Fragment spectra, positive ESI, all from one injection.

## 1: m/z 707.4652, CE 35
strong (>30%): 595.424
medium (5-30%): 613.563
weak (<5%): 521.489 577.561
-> Tentatively the lipid PA 35:3 (C38H69O8P, [M+Na]+). This ion alone may not settle the call. Estimated probability 0.68. Elutes at 44.3 min.

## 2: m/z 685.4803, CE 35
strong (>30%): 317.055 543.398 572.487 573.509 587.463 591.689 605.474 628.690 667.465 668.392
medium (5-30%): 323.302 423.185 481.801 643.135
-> Ion formula probably C38H70O8P+. This scan alone may not settle the call. Elutes at 44.3 min.

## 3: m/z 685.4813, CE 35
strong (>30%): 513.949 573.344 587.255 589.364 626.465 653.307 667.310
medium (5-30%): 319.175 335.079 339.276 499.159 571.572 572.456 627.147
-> Ion formula probably C38H70O8P+. This scan alone may not settle the call. Some main peaks are unassigned, so the spectrum may be mixed. Elutes at 44.5 min.

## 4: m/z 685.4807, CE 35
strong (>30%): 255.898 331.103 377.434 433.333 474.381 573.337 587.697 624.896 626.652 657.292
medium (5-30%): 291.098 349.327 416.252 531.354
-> Ion formula probably C38H70O8P+. This scan alone may not settle the call. Some main peaks are unassigned, so the spectrum may be mixed. Elutes at 44.4 min.

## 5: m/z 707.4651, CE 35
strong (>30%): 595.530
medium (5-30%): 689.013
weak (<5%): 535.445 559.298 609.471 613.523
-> Ion formula probably C38H69NaO8P+. This ion alone may not settle the call. Some main peaks are unassigned, so the spectrum may be mixed. Elutes at 44.4 min.

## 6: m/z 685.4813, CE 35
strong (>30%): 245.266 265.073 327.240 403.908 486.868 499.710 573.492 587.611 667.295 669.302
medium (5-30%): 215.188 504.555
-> Ion formula probably C38H70O8P+. This scan alone may not settle the call. Some main peaks are unassigned, so the spectrum may be mixed. Elutes at 44.5 min.

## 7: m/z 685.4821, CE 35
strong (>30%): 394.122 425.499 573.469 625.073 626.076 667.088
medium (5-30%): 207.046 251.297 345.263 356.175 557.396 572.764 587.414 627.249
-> Ion formula probably C38H70O8P+. This scan alone may not settle the call. Some main peaks are unassigned, so the spectrum may be mixed. Elutes at 44.2 min.

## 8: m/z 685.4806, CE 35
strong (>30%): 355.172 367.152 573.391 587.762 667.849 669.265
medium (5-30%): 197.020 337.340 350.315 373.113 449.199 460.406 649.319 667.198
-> Ion formula probably C38H70O8P+. This scan alone may not settle the call. Elutes at 44.3 min.

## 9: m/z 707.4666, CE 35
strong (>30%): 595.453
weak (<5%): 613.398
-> Ion formula probably C38H69NaO8P+. This ion alone may not settle the call. Elutes at 44.5 min.

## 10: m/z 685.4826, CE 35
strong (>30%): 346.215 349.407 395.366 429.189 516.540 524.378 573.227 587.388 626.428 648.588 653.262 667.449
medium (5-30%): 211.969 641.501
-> Ion formula probably C38H70O8P+. This scan alone may not settle the call. Some main peaks are unassigned, so the spectrum may be mixed. Elutes at 44.4 min.

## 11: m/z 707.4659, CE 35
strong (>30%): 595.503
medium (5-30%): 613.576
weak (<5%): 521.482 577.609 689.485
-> Ion formula probably C38H69NaO8P+. This ion alone may not settle the call. Some main peaks are unassigned, so the spectrum may be mixed. Elutes at 45.2 min.

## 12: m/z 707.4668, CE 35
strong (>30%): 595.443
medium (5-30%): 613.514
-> Tentatively the lipid PA 35:3 (C38H69O8P, [M+Na]+). This ion alone may not settle the call. Estimated probability 0.58. Elutes at 44.4 min.
Peaks: 595.443: C33H65NaO5P+

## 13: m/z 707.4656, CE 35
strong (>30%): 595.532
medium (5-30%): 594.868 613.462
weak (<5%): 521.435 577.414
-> Ion formula probably C38H69NaO8P+. This ion alone may not settle the call. Some main peaks are unassigned, so the spectrum may be mixed. Elutes at 45.2 min.

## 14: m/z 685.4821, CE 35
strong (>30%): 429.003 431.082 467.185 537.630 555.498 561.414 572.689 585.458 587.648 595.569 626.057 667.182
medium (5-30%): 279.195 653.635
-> Ion formula probably C38H70O8P+. This scan alone may not settle the call. Some main peaks are unassigned, so the spectrum may be mixed. Elutes at 44.5 min.

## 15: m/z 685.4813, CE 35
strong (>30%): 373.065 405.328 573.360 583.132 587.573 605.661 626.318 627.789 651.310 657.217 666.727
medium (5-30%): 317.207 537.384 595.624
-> Ion formula probably C38H70O8P+. This scan alone may not settle the call. Some main peaks are unassigned, so the spectrum may be mixed. Elutes at 45.2 min.

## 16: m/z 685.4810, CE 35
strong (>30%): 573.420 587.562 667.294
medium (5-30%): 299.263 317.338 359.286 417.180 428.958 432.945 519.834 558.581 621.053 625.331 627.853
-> Ion formula probably C38H70O8P+. This scan alone may not settle the call. Some main peaks are unassigned, so the spectrum may be mixed. Elutes at 44.2 min.

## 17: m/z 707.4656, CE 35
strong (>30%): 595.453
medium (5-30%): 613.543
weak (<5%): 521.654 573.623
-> Ion formula probably C38H69NaO8P+. This ion alone may not settle the call. Elutes at 45.1 min.

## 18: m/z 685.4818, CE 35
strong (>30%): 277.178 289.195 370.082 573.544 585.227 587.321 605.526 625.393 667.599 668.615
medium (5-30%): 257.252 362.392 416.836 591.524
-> Ion formula probably C38H70O8P+. This scan alone may not settle the call. Some main peaks are unassigned, so the spectrum may be mixed. Elutes at 45.2 min.

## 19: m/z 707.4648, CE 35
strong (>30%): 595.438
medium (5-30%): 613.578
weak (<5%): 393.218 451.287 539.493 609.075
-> Tentatively the lipid PA 35:3 (C38H69O8P, [M+Na]+). This ion alone may not settle the call. Estimated probability 0.55. Elutes at 44.2 min.

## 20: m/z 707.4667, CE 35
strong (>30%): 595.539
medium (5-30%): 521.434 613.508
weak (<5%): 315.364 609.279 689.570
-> Ion formula probably C38H69NaO8P+. This ion alone may not settle the call. Some main peaks are unassigned, so the spectrum may be mixed. Elutes at 44.5 min.

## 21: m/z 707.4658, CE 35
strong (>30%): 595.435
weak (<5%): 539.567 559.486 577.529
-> Tentatively the lipid PA 35:3 (C38H69O8P, [M+Na]+). This ion alone may not settle the call. Estimated probability 0.53. Elutes at 44.2 min.

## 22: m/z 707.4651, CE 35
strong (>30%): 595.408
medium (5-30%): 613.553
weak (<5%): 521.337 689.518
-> Tentatively the lipid PA 35:3 (C38H69O8P, [M+Na]+). This ion alone may not settle the call. Estimated probability 0.51. Elutes at 44.2 min.

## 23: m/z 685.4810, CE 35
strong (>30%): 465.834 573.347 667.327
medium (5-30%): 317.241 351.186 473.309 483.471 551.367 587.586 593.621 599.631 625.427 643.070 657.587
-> Ion formula probably C38H70O8P+. This scan alone may not settle the call. Some main peaks are unassigned, so the spectrum may be mixed. Elutes at 44.3 min.

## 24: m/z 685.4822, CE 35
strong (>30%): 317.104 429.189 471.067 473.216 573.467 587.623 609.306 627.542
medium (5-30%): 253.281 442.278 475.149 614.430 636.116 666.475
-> Ion formula probably C38H70O8P+. This scan alone may not settle the call. Some main peaks are unassigned, so the spectrum may be mixed. Elutes at 44.4 min.

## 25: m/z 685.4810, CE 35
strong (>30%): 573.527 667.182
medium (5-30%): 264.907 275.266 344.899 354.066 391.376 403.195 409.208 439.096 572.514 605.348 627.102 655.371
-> Ion formula probably C38H70O8P+. This scan alone may not settle the call. Some main peaks are unassigned, so the spectrum may be mixed. Elutes at 44.2 min.

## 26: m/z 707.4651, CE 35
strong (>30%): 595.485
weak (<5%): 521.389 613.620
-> Tentatively the lipid PA 35:3 (C38H69O8P, [M+Na]+). This ion alone may not settle the call. Estimated probability 0.68. Elutes at 44.3 min.

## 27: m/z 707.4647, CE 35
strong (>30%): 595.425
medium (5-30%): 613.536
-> Tentatively the lipid PA 35:3 (C38H69O8P, [M+Na]+). This ion alone may not settle the call. Estimated probability 0.54. Elutes at 45.2 min.

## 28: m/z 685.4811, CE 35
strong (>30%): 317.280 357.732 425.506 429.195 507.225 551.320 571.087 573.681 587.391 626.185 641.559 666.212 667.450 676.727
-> Ion formula probably C38H70O8P+. This scan alone may not settle the call. Some main peaks are unassigned, so the spectrum may be mixed. Elutes at 45.2 min.

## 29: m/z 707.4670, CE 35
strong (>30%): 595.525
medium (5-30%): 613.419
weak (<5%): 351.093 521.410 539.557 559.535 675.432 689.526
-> Ion formula probably C38H69NaO8P+. This ion alone may not settle the call. Some main peaks are unassigned, so the spectrum may be mixed. Elutes at 44.4 min.

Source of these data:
Species named by the depositors: Brassica oleracea var. capitata
Acquired on: LTQ-FT (Thermo Fisher Scientific)
This injection: cultivar: Hatukoi; tissue: leaf; organism: Brassica oleracea var. capitata
Title: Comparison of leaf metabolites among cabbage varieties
